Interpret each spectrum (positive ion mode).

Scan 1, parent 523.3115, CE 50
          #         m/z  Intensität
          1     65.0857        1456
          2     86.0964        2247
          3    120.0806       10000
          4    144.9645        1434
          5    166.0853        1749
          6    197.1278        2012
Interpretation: Fragments with one fitting formula: 120.0806 C8H10N+, 86.0964 C5H12N+. Often a marker: 120.0806 (phenylalanine immonium), 86.0964 (leucine or isoleucine immonium); isomers are possible. The spectrum may be mixed. Retention time: 4.8 min.

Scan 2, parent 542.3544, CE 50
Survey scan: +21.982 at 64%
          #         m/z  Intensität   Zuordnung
          1     70.0651       10000    C4H8N+
          2     82.9470        2201
          3     86.0963        2878   C5H12N+
          4     95.9358        2600
          5    305.7966        2654
          6    321.2798        2291
Interpretation: Ion C26H48N5O7+, likely [M+H]+ of C26H47N5O7; structure open. This scan alone may not settle the call. Estimated probability 0.82. Retention time: 4.8 min.

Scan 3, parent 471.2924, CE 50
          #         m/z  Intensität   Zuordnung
          1     56.0494        2172    C3H6N+
          2     70.0651       10000    C4H8N+
          3     72.0809         994   C4H10N+
          4     84.0445        1382   C4H6NO+
          5     86.0964        8472   C5H12N+
          6    112.1119        7246   C7H14N+
          7    137.0768         594
          8    173.2171         668
          9    175.1187        1649 C6H15N4O2+
         10    183.1499        1708 C10H19N2O+
         11    191.9020         645
         12    225.1971        1455
         13    314.2171         894
         14    427.3023         982 C20H39N6O4+ loss of CO2
Interpretation: Ion formula probably C21H39N6O6+. Estimated probability 0.51. Retention time: 4.8 min.

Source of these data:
MS platform: Thermo Orbitrap Exploris 240
Run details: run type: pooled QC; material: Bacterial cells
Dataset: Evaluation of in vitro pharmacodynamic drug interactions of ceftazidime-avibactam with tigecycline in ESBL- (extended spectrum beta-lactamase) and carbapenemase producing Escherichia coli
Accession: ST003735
